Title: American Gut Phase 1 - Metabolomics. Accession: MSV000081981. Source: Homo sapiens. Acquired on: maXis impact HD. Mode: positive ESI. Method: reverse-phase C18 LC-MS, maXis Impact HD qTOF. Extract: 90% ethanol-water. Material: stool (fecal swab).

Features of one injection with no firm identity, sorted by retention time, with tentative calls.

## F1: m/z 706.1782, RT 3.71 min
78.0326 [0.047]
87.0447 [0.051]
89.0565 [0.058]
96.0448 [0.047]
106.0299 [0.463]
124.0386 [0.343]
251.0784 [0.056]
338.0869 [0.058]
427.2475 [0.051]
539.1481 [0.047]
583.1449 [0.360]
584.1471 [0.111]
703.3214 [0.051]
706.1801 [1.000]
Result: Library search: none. Formula: undetermined. By mass alone: 96.0448 C5H6NO+, 87.0447 C4H7O2+.

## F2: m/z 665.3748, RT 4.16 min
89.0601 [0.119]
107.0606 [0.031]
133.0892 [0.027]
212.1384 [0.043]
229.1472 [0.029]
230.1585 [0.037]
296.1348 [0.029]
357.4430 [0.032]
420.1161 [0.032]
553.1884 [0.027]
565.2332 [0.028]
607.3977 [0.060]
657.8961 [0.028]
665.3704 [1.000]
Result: Ion formula probably C30H58NaO14+. Another ion of the same compound would help confirm this.

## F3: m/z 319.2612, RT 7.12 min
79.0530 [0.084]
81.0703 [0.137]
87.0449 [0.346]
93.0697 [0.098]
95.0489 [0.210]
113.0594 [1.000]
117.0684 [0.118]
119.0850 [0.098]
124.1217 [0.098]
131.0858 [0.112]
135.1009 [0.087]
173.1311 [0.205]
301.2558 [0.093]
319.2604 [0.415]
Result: The ion is C21H35O2+. This scan alone may not settle the call.
Chance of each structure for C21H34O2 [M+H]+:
0.42 3alpha-hydroxy-5alpha-pregnan-20-one, CC(=O)C1CCC2C3CCC4CC(O)CCC4(C)C3CCC12C
0.58 other

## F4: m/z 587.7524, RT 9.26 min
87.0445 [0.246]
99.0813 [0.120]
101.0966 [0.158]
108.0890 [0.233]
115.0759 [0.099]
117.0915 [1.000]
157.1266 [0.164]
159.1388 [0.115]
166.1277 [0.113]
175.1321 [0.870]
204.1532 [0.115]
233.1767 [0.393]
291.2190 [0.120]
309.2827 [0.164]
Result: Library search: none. Formula: undetermined. By mass alone: 117.0915 C6H13O2+, 101.0966 C6H13O+, 87.0445 C4H7O2+.

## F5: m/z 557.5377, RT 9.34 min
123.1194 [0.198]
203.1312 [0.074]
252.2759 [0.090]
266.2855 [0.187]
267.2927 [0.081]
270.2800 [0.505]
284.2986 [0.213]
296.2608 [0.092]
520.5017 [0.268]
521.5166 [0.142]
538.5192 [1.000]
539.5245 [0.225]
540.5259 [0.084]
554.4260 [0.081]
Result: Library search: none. Formula candidates: C37H69N2O+ 0.27. Losses from the precursor: 2 H2O to 521.5166.
